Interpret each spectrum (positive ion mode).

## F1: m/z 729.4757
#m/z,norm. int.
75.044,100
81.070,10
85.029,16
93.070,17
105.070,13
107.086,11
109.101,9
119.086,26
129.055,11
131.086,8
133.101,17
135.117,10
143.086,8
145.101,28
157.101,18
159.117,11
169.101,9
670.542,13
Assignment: Tentative composition C46H65O7+. Confidence 0.81. It comes off at 5.7 min.
Peak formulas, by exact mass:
75.044: C3H7O2+
81.070: C6H9+
85.029: C4H5O2+
93.070: C7H9+
105.070: C8H9+
107.086: C8H11+
109.101: C8H13+
119.086: C9H11+
129.055: C6H9O3+
131.086: C10H11+
133.101: C10H13+
135.117: C10H15+
143.086: C11H11+
145.101: C11H13+
157.101: C12H13+
159.117: C12H15+
169.101: C13H13+

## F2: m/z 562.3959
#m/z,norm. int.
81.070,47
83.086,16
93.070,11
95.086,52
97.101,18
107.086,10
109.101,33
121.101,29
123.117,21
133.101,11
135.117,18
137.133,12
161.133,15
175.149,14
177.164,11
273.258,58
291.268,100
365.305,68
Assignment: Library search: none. Ranked ion formulas (unconfirmed): C29H56NO9+ (100% of fragment height). Assuming C29H56NO9+: main product ions: 365.305 C23H41O3+, 291.268 C20H35O+, 273.258 C20H33+, 177.164 C13H21+, 175.149 C13H19+, 161.133 C12H17+, 137.133 C10H17+, 135.117 C10H15+, 133.101 C10H13+, 123.117 C9H15+, 121.101 C9H13+, 109.101 C8H13+, 107.086 C8H11+, 97.101 C7H13+, 95.086 C7H11+, 93.070 C7H9+, 83.086 C6H11+, 81.070 C6H9+. It comes off at 5.7 min.

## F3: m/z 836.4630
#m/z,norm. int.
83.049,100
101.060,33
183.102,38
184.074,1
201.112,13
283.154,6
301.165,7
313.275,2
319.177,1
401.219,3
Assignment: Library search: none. No formula scored well. Low-mass fragments fit 101.060 C5H9O2+, 83.049 C5H7O+. It comes off at 5.7 min.

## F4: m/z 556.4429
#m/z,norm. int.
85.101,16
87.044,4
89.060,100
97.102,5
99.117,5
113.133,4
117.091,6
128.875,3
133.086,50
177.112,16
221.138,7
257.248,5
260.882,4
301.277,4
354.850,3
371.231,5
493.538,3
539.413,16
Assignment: [M+NH4]+ of C28H58O9; a weak lead is Octaethylene glycol monododecyl ether, CCCCCCCCCCCCOCCOCCOCCOCCOCCOCCOCCOCCO or something close to it. Likely class: Organooxygen compounds. Confidence 0.58. It comes off at 5.7 min.
Peak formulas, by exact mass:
85.101: C6H13+
87.044: C4H7O2+
89.060: C4H9O2+
97.102: C7H13+
99.117: C7H15+
113.133: C8H17+
117.091: C6H13O2+
133.086: C6H13O3+
177.112: C8H17O4+
221.138: C10H21O5+
257.248: C16H33O2+
Ranked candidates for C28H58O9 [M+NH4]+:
Octaethylene glycol monododecyl ether, CCCCCCCCCCCCOCCOCCOCCOCCOCCOCCOCCOCCO: 58%
none of these: 42%

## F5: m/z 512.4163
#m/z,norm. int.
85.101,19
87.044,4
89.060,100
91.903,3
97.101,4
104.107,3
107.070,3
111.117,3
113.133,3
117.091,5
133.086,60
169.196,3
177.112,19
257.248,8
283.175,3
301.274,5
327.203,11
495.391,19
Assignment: Likely Dodecylheptaglycol, CCCCCCCCCCCCOCCOCCOCCOCCOCCOCCOCCO or a close isomer (C26H54O8, [M+NH4]+). Likely class: Organooxygen compounds. Confidence 0.70. It comes off at 5.8 min.
Peak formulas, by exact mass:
85.101: C6H13+
89.060: C4H9O2+
97.101: C7H13+
117.091: C6H13O2+
133.086: C6H13O3+
177.112: C8H17O4+
257.248: C16H33O2+
327.203: C14H31O8+ (loss of C12H27N)
495.391: C26H55O8+ (loss of NH3)
Ranked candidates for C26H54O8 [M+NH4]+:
Dodecylheptaglycol, CCCCCCCCCCCCOCCOCCOCCOCCOCCOCCOCCO: 70%
none of these: 30%

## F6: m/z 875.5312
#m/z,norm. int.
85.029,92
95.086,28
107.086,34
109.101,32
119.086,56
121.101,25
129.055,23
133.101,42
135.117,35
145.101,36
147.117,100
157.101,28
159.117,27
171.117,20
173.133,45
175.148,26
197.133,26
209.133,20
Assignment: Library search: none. No formula scored well. Low-mass fragments fit 173.133 C13H17+, 171.117 C13H15+, 159.117 C12H15+, 157.101 C12H13+, 147.117 C11H15+, 145.101 C11H13+, 135.117 C10H15+, 133.101 C10H13+, 121.101 C9H13+, 119.086 C9H11+, 109.101 C8H13+, 107.086 C8H11+, 95.086 C7H11+, 85.029 C4H5O2+. It comes off at 5.8 min.

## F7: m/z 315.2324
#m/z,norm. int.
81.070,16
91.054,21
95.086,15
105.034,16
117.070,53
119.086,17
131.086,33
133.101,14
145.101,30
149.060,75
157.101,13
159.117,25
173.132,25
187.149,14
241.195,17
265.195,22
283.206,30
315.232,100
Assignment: Tentatively the lipid FA 20:5;O methyl ester (C21H32O3, [M+H-H2O]+). Confidence 0.54. It comes off at 5.8 min.
Peak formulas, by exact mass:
81.070: C6H9+
91.054: C7H7+
95.086: C7H11+
105.034: C7H5O+
117.070: C9H9+ (loss of C12H22O2)
119.086: C9H11+ (loss of C12H20O2)
131.086: C10H11+ (loss of C11H20O2)
133.101: C10H13+ (loss of C11H18O2)
145.101: C11H13+ (loss of C10H18O2)
149.060: C9H9O2+ (loss of C12H22)
157.101: C12H13+ (loss of C9H18O2)
159.117: C12H15+ (loss of C9H16O2)
173.132: C13H17+ (loss of C8H14O2)
241.195: C18H25+ (loss of C3H6O2)
265.195: C20H25+ (loss of CH6O2)
283.206: C20H27O+ (loss of CH4O)
315.232: C21H31O2+ precursor

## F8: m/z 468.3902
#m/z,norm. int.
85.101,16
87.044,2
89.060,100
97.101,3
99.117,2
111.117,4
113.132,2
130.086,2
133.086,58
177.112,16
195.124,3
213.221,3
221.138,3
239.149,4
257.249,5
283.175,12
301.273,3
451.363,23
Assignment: Likely formula C24H50O7 ([M+NH4]+, ion C24H54NO7+). Likely class: Organooxygen compounds. Confidence 0.82. It comes off at 5.8 min.
Peak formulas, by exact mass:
85.101: C6H13+
257.249: C16H33O2+
283.175: C12H27O7+ (loss of C12H27N)
451.363: C24H51O7+ (loss of NH3)
Ranked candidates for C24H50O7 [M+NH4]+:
Hexaethylene glycol monododecyl ether, CCCCCCCCCCCCOCCOCCOCCOCCOCCOCCO: 38%
CCCCCCCCCCC(C)OCCOCCOCCOCCOCCOCCO (in silico): 5%
none of these: 57%

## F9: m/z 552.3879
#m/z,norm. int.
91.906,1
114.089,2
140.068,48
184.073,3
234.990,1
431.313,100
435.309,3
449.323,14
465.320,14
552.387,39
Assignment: Tentative composition C29H55NNaO7+. Confidence 0.50. It comes off at 5.8 min.
Peak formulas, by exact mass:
140.068: C5H11NNaO2+
431.313: C25H44NaO4+ (loss of C4H11NO3)
449.323: C25H46NaO5+ (loss of C4H9NO2)
552.387: C29H55NNaO7+ precursor

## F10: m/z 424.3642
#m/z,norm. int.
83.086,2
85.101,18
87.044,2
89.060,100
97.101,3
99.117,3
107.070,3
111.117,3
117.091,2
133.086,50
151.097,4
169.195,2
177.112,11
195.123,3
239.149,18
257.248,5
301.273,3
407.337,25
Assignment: Likely Laureth-5, CCCCCCCCCCCCOCCOCCOCCOCCOCCO or a close isomer (C22H46O6, [M+NH4]+). Likely class: Organooxygen compounds. Confidence 0.73. It comes off at 5.8 min.
Peak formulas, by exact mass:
85.101: C6H13+
239.149: C10H23O6+ (loss of C12H27N)
407.337: C22H47O6+ (loss of NH3)
Ranked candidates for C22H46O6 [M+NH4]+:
Laureth-5, CCCCCCCCCCCCOCCOCCOCCOCCOCCO: 73%
none of these: 27%

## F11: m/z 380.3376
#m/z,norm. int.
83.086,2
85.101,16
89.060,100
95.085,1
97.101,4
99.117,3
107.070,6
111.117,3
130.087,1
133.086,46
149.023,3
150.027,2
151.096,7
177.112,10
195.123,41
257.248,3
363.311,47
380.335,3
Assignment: Likely 3,6,9,12-Tetraoxatetracosan-1-ol, CCCCCCCCCCCCOCCOCCOCCOCCO or a close isomer (C20H42O5, [M+NH4]+). Likely class: Organooxygen compounds. Confidence 0.74. It comes off at 5.9 min.
Peak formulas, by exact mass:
85.101: C6H13+
107.070: C4H11O3+
151.096: C6H15O4+
195.123: C8H19O5+ (loss of C12H27N)
363.311: C20H43O5+ (loss of NH3)
380.335: C20H46NO5+ precursor
Ranked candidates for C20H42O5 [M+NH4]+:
3,6,9,12-Tetraoxatetracosan-1-ol, CCCCCCCCCCCCOCCOCCOCCOCCO: 74%
2-[2-[2-[2-(3-methylundecoxy)ethoxy]ethoxy]ethoxy]ethanol, CCCCCCCCC(C)CCOCCOCCOCCOCCO: 6%
none of these: 20%

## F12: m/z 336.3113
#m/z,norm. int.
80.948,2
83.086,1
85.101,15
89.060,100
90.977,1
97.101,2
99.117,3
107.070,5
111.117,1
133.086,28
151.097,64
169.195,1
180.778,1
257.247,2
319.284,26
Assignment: [M+NH4]+ of C18H38O4; a weak lead is Triethylene Glycol Monododecyl Ether, CCCCCCCCCCCCOCCOCCOCCO or something close to it. Likely class: Organooxygen compounds. Confidence 0.63. It comes off at 5.9 min.
Peak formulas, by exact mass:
85.101: C6H13+
107.070: C4H11O3+
151.097: C6H15O4+ (loss of C12H27N)
319.284: C18H39O4+ (loss of NH3)
Ranked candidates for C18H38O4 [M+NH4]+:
Triethylene Glycol Monododecyl Ether, CCCCCCCCCCCCOCCOCCOCCO: 63%
2-[2-[2-(10-methylundecoxy)ethoxy]ethoxy]ethanol, CC(C)CCCCCCCCCOCCOCCOCCO: 6%
2-[2-[2-(3-methylundecoxy)ethoxy]ethoxy]ethanol, CCCCCCCCC(C)CCOCCOCCOCCO: 5%
2-[2-[2-(9-methylundecoxy)ethoxy]ethoxy]ethanol, CCC(C)CCCCCCCCOCCOCCOCCO: 4%
2-[2-[2-(5-methylundecoxy)ethoxy]ethoxy]ethanol, CCCCCCC(C)CCCCOCCOCCOCCO: 3%
none of these: 19%

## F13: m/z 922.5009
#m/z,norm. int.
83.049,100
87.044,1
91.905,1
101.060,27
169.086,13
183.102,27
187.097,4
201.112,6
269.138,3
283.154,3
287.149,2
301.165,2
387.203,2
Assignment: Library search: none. No formula scored well. Low-mass fragments fit 101.060 C5H9O2+, 83.049 C5H7O+. It comes off at 5.9 min.

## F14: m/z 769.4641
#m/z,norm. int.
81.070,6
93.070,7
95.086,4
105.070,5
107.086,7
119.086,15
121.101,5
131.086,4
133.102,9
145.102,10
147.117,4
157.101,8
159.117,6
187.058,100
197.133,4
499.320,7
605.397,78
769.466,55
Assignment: Likely formula C46H66O8 ([M+Na]+, ion C46H66NaO8+). Likely class: Prenol lipids. Confidence 0.88. It comes off at 5.9 min.
Peak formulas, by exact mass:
81.070: C6H9+
93.070: C7H9+
105.070: C8H9+
107.086: C8H11+
119.086: C9H11+
121.101: C9H13+
133.102: C10H13+
145.102: C11H13+
157.101: C12H13+
159.117: C12H15+
187.058: C6H12NaO5+
605.397: C40H54NaO3+ (loss of C6H12O5)
769.466: C46H66NaO8+ precursor

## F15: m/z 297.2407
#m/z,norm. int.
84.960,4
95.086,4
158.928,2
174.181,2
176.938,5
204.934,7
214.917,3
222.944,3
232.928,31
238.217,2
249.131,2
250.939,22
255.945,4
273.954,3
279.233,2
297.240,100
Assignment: Likely inorganic or metal-containing ion. Confidence 0.80. It comes off at 5.9 min.

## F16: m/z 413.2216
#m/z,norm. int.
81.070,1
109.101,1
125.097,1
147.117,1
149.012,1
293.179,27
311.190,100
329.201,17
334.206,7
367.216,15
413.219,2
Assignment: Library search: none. Ranked ion formulas (unconfirmed): C27H29N2O2+ (97% of fragment height); C19H33N4O4S+ (97% of fragment height). Mass differences fit CH2O2 to 367.216. It comes off at 6.0 min.

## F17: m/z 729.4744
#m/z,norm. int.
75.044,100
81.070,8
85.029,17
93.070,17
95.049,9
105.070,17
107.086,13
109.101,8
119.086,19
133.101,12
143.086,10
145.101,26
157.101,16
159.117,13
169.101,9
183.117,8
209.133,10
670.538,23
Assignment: Tentative composition C46H65O7+. Confidence 0.81. It comes off at 6.0 min.
Peak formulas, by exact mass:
75.044: C3H7O2+
81.070: C6H9+
85.029: C4H5O2+
93.070: C7H9+
95.049: C6H7O+
105.070: C8H9+
107.086: C8H11+
109.101: C8H13+
119.086: C9H11+
133.101: C10H13+
143.086: C11H11+
145.101: C11H13+
157.101: C12H13+
159.117: C12H15+
169.101: C13H13+
183.117: C14H15+
209.133: C16H17+

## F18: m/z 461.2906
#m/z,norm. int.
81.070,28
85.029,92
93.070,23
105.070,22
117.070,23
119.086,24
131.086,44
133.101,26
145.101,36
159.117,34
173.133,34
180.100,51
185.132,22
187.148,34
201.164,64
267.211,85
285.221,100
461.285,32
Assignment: Tentative composition C27H41O6+. It comes off at 6.1 min.
Peak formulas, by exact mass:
81.070: C6H9+
85.029: C4H5O2+
93.070: C7H9+
105.070: C8H9+
117.070: C9H9+
119.086: C9H11+
131.086: C10H11+
133.101: C10H13+
145.101: C11H13+
159.117: C12H15+
173.133: C13H17+
185.132: C14H17+
187.148: C14H19+
201.164: C15H21+
267.211: C20H27+ (loss of C7H14O6)
285.221: C20H29O+ (loss of C7H12O5)
461.285: C27H41O6+ precursor

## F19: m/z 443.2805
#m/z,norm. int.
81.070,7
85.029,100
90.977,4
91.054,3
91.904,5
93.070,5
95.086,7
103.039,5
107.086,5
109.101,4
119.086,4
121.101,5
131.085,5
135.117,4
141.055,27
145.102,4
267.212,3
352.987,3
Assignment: Tentative composition C27H39O5+. This ion alone may not settle the call. Confidence 0.56. It comes off at 6.1 min.
Peak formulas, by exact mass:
81.070: C6H9+
85.029: C4H5O2+
93.070: C7H9+
95.086: C7H11+
103.039: C4H7O3+
107.086: C8H11+
109.101: C8H13+
119.086: C9H11+
121.101: C9H13+
131.085: C10H11+
141.055: C7H9O3+

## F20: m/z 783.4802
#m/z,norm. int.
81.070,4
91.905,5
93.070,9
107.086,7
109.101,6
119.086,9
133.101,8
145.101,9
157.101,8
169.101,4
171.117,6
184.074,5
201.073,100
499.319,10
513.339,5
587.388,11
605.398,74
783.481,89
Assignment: Likely formula C47H68O8 ([M+Na]+, ion C47H68NaO8+). Confidence 0.82. It comes off at 6.2 min.
Peak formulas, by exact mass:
93.070: C7H9+
107.086: C8H11+
109.101: C8H13+
119.086: C9H11+
133.101: C10H13+
145.101: C11H13+
157.101: C12H13+
169.101: C13H13+
171.117: C13H15+
201.073: C7H14NaO5+
587.388: C40H52NaO2+ (loss of C7H16O6)
605.398: C40H54NaO3+ (loss of C7H14O5)
783.481: C47H68NaO8+ precursor

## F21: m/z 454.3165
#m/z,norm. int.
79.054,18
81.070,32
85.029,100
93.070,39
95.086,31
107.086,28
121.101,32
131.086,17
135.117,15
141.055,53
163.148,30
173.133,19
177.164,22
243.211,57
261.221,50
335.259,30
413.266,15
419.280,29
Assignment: Tentative composition C25H44NO6+. It comes off at 6.2 min.
Peak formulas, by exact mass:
79.054: C6H7+
81.070: C6H9+
85.029: C4H5O2+
93.070: C7H9+
95.086: C7H11+
107.086: C8H11+
121.101: C9H13+
131.086: C10H11+
135.117: C10H15+
141.055: C7H9O3+
163.148: C12H19+
173.133: C13H17+
177.164: C13H21+
243.211: C18H27+
261.221: C18H29O+ (loss of C7H15NO5)
335.259: C21H35O3+ (loss of C4H9NO3)
419.280: C25H39O5+ (loss of H2O + NH3)

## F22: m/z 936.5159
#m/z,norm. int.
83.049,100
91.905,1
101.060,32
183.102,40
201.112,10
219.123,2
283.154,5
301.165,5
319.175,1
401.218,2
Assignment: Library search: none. No formula scored well. Low-mass fragments fit 101.060 C5H9O2+, 83.049 C5H7O+. It comes off at 6.2 min.

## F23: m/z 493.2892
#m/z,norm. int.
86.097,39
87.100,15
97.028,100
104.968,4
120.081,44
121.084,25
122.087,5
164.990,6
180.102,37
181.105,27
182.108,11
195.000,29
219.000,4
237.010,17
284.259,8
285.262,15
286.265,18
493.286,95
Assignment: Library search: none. No formula scored well. Low-mass fragments fit 120.081 C8H10N+, 97.028 C5H5O2+, 86.097 C5H12N+. Possible markers: 120.081 (phenylalanine immonium), 86.097 (leucine or isoleucine immonium). It comes off at 6.2 min.

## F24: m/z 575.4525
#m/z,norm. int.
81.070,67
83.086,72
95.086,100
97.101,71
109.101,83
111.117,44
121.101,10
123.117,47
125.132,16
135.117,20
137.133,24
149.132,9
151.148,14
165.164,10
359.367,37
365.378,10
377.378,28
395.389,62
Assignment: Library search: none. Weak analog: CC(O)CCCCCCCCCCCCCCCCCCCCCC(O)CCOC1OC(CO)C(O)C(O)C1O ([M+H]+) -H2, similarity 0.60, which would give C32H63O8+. Ranked ion formulas (unconfirmed): C32H63O8+ (95% of fragment height). If right, neutral C32H62O8, [M+H]+. Assuming C32H63O8+: fragment formulas: 395.389 C26H51O2+, 377.378 C26H49O+, 365.378 C25H49O+, 165.164 C12H21+, 151.148 C11H19+, 149.132 C11H17+, 137.133 C10H17+, 135.117 C10H15+, 125.132 C9H17+, 123.117 C9H15+, 121.101 C9H13+, 111.117 C8H15+, 109.101 C8H13+, 97.101 C7H13+, 95.086 C7H11+, 83.086 C6H11+, 81.070 C6H9+. Mass differences fit C6H12O6 to 395.389. It comes off at 6.3 min.

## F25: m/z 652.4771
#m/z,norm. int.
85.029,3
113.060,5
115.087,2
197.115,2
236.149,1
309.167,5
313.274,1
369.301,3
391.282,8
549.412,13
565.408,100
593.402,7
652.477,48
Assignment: Tentative composition C35H67NNaO8+. It comes off at 6.3 min.
Peak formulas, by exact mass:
113.060: C6H9O2+
309.167: C15H26NaO5+
391.282: C22H40NaO4+
549.412: C31H58NaO6+ (loss of C4H9NO2)
593.402: C32H58NaO8+ (loss of C3H9N)
652.477: C35H67NNaO8+ precursor

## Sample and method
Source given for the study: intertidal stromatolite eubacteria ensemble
Acquired on: Q Exactive
Preparation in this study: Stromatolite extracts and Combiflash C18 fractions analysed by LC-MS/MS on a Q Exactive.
Setting: intertidal pool
Flag: 7
Material: stromatolite
Dataset: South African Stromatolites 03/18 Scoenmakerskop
